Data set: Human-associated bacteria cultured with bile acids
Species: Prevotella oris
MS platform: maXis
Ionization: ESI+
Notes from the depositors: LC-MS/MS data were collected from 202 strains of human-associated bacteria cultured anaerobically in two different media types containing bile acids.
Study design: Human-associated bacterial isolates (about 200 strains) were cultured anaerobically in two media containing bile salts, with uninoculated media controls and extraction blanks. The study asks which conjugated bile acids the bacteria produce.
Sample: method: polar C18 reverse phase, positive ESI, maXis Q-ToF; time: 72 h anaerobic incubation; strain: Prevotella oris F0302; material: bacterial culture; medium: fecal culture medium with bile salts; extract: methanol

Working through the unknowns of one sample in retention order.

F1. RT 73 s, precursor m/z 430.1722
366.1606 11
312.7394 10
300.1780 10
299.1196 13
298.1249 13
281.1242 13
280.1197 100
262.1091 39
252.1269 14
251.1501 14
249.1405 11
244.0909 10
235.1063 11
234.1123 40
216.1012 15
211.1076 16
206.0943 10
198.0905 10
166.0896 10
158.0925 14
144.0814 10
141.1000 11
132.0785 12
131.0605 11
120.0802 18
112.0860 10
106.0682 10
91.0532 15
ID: Likely formula C19H27NO10 ([M+H]+, ion C19H28NO10+). This scan alone may not settle the call.
Annotated peaks: m/z 120.0802 C8H10N+; m/z 144.0814 C10H10N+; m/z 206.0943 C12H14O3+•; m/z 216.1012 C13H14NO2+; m/z 234.1123 C13H16NO3+; m/z 251.1501 C11H23O6+; m/z 262.1091 C14H16NO4+; m/z 280.1197 C14H18NO5+

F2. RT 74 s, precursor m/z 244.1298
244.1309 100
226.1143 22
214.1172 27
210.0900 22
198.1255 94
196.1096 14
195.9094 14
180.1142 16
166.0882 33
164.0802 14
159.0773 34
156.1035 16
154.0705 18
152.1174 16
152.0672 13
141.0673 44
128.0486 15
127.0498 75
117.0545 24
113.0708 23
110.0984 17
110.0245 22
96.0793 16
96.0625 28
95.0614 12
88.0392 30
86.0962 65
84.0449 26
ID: Best ion formula, uncertain: C10H18N3O4+. This scan alone may not settle the call.

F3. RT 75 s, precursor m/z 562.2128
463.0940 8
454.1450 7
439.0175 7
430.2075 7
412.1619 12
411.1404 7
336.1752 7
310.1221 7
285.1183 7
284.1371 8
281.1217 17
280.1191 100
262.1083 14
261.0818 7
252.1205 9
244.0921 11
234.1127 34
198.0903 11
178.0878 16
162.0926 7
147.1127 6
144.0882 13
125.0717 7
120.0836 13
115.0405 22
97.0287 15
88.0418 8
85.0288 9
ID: Best ion formula, uncertain: C24H36NO14+. This scan alone may not settle the call.
Annotated peaks: m/z 85.0288 C4H5O2+; m/z 97.0287 C5H5O2+; m/z 162.0926 C10H12NO+; m/z 234.1127 C13H16NO3+; m/z 261.0818 C7H17O10+; m/z 262.1083 C14H16NO4+; m/z 280.1191 C14H18NO5+; m/z 285.1183 C10H21O9+; m/z 412.1619 C19H26NO9+; m/z 430.2075 C20H32NO9+

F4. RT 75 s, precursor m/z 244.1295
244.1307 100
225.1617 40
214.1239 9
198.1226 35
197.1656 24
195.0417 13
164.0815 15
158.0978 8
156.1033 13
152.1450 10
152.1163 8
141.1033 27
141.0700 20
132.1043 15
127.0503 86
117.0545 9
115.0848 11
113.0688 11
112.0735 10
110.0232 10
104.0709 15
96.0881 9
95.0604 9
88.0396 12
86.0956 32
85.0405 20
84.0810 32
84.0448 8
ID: Composition C10H18N3O4+; not identified further. This scan alone may not settle the call.

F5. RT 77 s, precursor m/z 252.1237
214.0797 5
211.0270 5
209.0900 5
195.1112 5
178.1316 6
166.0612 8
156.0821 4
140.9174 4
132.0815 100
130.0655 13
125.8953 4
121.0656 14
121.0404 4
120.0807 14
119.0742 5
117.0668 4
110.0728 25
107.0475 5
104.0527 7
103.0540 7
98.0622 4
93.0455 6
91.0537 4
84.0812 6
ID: Best ion formula, uncertain: C13H18NO4+.
Annotated peaks: m/z 84.0812 C5H10N+; m/z 91.0537 C7H7+; m/z 103.0540 C8H7+; m/z 120.0807 C8H10N+; m/z 121.0656 C8H9O+; m/z 130.0655 C9H8N+; m/z 132.0815 C9H10N+

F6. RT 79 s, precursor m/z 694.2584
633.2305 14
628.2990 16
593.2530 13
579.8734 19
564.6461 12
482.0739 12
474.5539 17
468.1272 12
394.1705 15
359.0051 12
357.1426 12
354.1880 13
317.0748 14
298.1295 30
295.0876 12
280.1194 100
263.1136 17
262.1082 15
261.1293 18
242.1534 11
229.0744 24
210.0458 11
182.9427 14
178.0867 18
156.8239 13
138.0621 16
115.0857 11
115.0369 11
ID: Best ion formula, uncertain: C29H44NO18+. This scan alone may not settle the call.
Annotated peaks: m/z 178.0867 C10H12NO2+; m/z 229.0744 C13H11NO3+•; m/z 242.1534 C16H20NO+; m/z 261.1293 C19H17O+; m/z 262.1082 C14H16NO4+; m/z 263.1136 C11H19O7+; m/z 280.1194 C14H18NO5+; m/z 298.1295 C14H20NO6+; m/z 317.0748 C12H15NO9+•; m/z 354.1880 C25H24NO+; m/z 357.1426 C16H23NO8+•; m/z 394.1705 C16H28NO10+; m/z 468.1272 C21H24O12+•; m/z 633.2305 C27H39NO16+•

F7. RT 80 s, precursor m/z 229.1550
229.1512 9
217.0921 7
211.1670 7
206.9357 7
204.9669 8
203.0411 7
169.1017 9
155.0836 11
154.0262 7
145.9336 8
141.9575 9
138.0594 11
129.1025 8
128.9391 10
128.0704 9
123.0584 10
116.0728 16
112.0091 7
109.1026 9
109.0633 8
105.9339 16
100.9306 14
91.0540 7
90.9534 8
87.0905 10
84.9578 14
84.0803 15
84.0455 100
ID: Likely formula C11H20N2O3 ([M+H]+, ion C11H21N2O3+). This scan alone may not settle the call.
Annotated peaks: m/z 84.0455 C4H6NO+; m/z 84.0803 C5H10N+; m/z 91.0540 C7H7+; m/z 128.0704 C6H10NO2+; m/z 129.1025 C6H13N2O+

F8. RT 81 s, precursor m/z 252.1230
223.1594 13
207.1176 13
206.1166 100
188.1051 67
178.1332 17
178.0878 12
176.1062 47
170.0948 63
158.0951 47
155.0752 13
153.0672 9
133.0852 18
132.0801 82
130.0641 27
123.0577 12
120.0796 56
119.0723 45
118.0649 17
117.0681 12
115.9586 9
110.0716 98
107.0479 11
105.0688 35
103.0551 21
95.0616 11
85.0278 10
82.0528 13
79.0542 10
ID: Composition C13H18NO4+; not identified further. This scan alone may not settle the call.

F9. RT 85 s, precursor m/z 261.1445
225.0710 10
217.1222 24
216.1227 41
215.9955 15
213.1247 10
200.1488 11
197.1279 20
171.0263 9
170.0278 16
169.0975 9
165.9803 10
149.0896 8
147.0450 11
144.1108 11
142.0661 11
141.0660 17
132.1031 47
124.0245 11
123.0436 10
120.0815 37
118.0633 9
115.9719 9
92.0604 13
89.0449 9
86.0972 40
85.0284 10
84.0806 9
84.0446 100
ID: Best ion formula, uncertain: C11H21N2O5+. Likely class: Carboxylic acids and derivatives.
Annotated peaks: m/z 84.0446 C4H6NO+; m/z 84.0806 C5H10N+; m/z 85.0284 C4H5O2+; m/z 86.0972 C5H12N+; m/z 120.0815 C8H10N+; m/z 123.0436 C7H7O2+; m/z 124.0245 C2H6NO5+; m/z 132.1031 C6H14NO2+; m/z 141.0660 C6H9N2O2+; m/z 142.0661 C10H8N+; m/z 147.0450 C9H7O2+; m/z 169.0975 C8H13N2O2+ loss of C3H8O3; m/z 197.1279 C10H17N2O2+ loss of CH2O2 + H2O; m/z 213.1247 C10H17N2O3+ loss of CH4O2; m/z 216.1227 C10H18NO4+ loss of CH3NO
Possible structures for C11H20N2O5 [M+H]+ (probability): gamma-Glu-Ile, CCC(C)C(NC(=O)CCC(N)C(=O)O)C(=O)O (13%); gamma-Glutamylleucine, CC(C)CC(NC(=O)CCC(N)C(=O)O)C(=O)O (6%); Glu-Leu, CC(C)CC(NC(=O)C(N)CCC(=O)O)C(=O)O (5%); 2-[[(4S)-4-amino-4-carboxybutanoyl]amino]hexanoic acid, CCCCC(NC(=O)CCC(N)C(=O)O)C(=O)O (5%); other (71%)

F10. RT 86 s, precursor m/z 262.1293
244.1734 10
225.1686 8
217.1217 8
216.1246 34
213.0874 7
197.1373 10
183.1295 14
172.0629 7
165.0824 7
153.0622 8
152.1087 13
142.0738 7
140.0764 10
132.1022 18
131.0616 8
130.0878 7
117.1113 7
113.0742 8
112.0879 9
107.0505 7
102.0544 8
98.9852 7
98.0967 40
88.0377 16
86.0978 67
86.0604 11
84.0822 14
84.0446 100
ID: Likely formula C11H19NO6 ([M+H]+, ion C11H20NO6+). Likely class: Carboxylic acids and derivatives. This scan alone may not settle the call.
Annotated peaks: m/z 84.0446 C4H6NO+; m/z 86.0604 C4H8NO+; m/z 98.0967 C6H12N+; m/z 102.0544 C4H8NO2+; m/z 132.1022 C6H14NO2+; m/z 216.1246 C10H18NO4+ loss of CH2O2

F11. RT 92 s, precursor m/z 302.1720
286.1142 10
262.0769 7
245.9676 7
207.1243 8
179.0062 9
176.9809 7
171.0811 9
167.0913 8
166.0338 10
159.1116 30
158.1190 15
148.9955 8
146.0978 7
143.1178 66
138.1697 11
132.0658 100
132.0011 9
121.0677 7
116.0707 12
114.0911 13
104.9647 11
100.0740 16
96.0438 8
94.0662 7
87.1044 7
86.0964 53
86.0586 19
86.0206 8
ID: Best ion formula, uncertain: C13H24N3O5+.
Annotated peaks: m/z 86.0964 C5H12N+; m/z 94.0662 C6H8N+; m/z 96.0438 C5H6NO+; m/z 114.0911 C6H12NO+; m/z 116.0707 C5H10NO2+; m/z 132.0658 C5H10NO3+; m/z 143.1178 C7H15N2O+; m/z 167.0913 C6H15O5+; m/z 171.0811 C12H11O+; m/z 207.1243 C9H19O5+ loss of C4H5N3
Possible structures for C13H23N3O5 [M+H]+ (probability): CC(C)CC(NC(=O)CN)C(=O)N1CC(O)CC1C(=O)O (14%); other (86%)

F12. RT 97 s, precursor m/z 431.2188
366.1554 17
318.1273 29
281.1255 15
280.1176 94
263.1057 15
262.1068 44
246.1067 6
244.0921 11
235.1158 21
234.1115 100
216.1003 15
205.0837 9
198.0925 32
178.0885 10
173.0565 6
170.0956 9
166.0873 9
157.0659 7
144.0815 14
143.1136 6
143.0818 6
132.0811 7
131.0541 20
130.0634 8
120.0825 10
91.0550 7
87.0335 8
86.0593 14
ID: By mass alone: 166.0873 C9H12NO2+, 144.0815 C10H10N+, 143.0818 C6H11N2O2+, 132.0811 C9H10N+, 91.0550 C7H7+, 86.0593 C4H8NO+.

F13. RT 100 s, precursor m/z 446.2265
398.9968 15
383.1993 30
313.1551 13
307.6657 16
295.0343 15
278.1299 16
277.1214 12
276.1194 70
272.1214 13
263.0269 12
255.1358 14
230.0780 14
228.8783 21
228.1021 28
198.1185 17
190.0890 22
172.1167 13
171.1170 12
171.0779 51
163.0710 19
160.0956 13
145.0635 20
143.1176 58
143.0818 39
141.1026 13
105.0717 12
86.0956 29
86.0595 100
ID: Likely formula C18H31N5O8 ([M+H]+, ion C18H32N5O8+). This scan alone may not settle the call.
Annotated peaks: m/z 86.0595 C4H8NO+; m/z 86.0956 C5H12N+; m/z 141.1026 C7H13N2O+; m/z 143.0818 C6H11N2O2+; m/z 143.1176 C7H15N2O+; m/z 145.0635 C8H7N3+•; m/z 163.0710 C5H11N2O4+; m/z 171.1170 C13H15+; m/z 228.1021 C14H14NO2+; m/z 230.0780 C8H12N3O5+; m/z 255.1358 C12H19N2O4+; m/z 263.0269 C6H7N4O8+; m/z 272.1214 C6H18N5O7+; m/z 276.1194 C10H18N3O6+; m/z 313.1551 C16H19N5O2+•

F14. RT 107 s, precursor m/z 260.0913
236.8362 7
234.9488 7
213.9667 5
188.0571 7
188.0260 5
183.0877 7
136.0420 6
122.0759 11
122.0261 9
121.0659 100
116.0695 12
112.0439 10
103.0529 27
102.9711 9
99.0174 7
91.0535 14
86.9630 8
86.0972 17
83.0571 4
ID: Best ion formula, uncertain: C14H14NO4+.
Annotated peaks: m/z 91.0535 C7H7+; m/z 121.0659 C8H9O+

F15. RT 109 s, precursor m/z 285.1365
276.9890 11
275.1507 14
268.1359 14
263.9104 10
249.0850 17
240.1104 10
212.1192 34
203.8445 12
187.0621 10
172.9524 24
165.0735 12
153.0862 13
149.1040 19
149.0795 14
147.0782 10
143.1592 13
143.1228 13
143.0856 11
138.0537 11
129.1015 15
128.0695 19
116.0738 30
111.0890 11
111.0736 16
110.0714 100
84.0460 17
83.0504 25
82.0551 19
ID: Best ion formula, uncertain: C15H17N4O2+. This scan alone may not settle the call.

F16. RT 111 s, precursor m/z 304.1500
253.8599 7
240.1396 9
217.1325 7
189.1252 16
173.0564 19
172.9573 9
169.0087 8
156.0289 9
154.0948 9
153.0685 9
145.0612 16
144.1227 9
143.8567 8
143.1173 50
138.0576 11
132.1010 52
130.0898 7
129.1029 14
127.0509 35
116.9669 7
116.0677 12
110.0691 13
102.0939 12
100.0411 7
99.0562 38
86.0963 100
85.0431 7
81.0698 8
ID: Best ion formula, uncertain: C12H22N3O6+.
Annotated peaks: m/z 81.0698 C6H9+; m/z 86.0963 C5H12N+; m/z 99.0562 C4H7N2O+; m/z 127.0509 C5H7N2O2+; m/z 129.1029 C6H13N2O+; m/z 143.1173 C7H15N2O+; m/z 145.0612 C5H9N2O3+; m/z 156.0289 C6H6NO4+; m/z 173.0564 C6H9N2O4+
Possible structures for C12H21N3O6 [M+H]+ (probability): Gly-Asp-Leu, CC(C)CC(NC(=O)C(CC(=O)O)NC(=O)CN)C(=O)O (15%); Asp-Gly-Leu, CC(C)CC(NC(=O)CNC(=O)C(N)CC(=O)O)C(=O)O (9%); Asp-Gly-Ile, CCC(C)C(NC(=O)CNC(=O)C(N)CC(=O)O)C(=O)O (6%); Gly-Asp-Ile, CCC(C)C(NC(=O)C(CC(=O)O)NC(=O)CN)C(=O)O (6%); Leu-Gly-Asp, CC(C)CC(N)C(=O)NCC(=O)NC(CC(=O)O)C(=O)O (4%); other (60%)

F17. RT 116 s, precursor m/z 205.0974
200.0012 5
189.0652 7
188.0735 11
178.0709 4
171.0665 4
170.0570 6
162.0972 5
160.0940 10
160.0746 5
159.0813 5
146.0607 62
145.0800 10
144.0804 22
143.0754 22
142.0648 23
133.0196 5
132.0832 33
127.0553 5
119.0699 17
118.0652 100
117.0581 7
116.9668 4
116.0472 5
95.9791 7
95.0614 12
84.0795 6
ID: [M+H]+ of C11H12N2O2; best candidate, uncertain: Tryptophan, NC(Cc1c[nH]c2ccccc12)C(=O)O. Likely class: Indoles and derivatives.
Annotated peaks: m/z 95.0614 C5H7N2+; m/z 118.0652 C8H8N+ loss of C3H5NO2; m/z 127.0553 C10H7+ loss of CH6N2O2; m/z 142.0648 C10H8N+ loss of CH5NO2; m/z 144.0804 C10H10N+ loss of CH3NO2; m/z 146.0607 C9H8NO+ loss of C2H5NO; m/z 189.0652 C10H9N2O2+ loss of CH4
Possible structures for C11H12N2O2 [M+H]+ (probability): Tryptophan, NC(Cc1c[nH]c2ccccc12)C(=O)O (69%); other (31%)

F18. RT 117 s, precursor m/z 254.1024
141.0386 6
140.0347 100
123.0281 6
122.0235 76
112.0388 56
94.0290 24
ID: Likely formula C12H15NO5 ([M+H]+, ion C12H16NO5+).
Annotated peaks: m/z 94.0290 C5H4NO+; m/z 112.0388 C5H6NO2+; m/z 122.0235 C6H4NO2+; m/z 140.0347 C6H6NO3+

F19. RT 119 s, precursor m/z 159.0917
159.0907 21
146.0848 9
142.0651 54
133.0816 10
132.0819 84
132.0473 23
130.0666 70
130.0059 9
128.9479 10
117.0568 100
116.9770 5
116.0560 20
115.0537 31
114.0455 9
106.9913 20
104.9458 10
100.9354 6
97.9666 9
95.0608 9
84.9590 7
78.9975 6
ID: Likely formula C10H10N2 ([M+H]+, ion C10H11N2+). Likely class: Indoles and derivatives. This scan alone may not settle the call.
Annotated peaks: m/z 95.0608 C5H7N2+ loss of C5H4; m/z 115.0537 C9H7+ loss of CH4N2; m/z 117.0568 C8H7N+•; m/z 132.0819 C9H10N+ loss of HCN; m/z 142.0651 C10H8N+ loss of NH3; m/z 159.0907 C10H11N2+ (precursor)
Possible structures for C10H10N2 [M+H]+ (probability): 1,2,3,4-tetrahydropyrrolo[2,3-b]indole, c1ccc2c3c([nH]c2c1)NCC3 (35%); 3-(aziridin-2-yl)-1H-indole, c1ccc2c(C3CN3)c[nH]c2c1 (13%); 2-(1H-indol-3-yl)ethanimine, N=CCc1c[nH]c2ccccc12 (7%); other (45%)
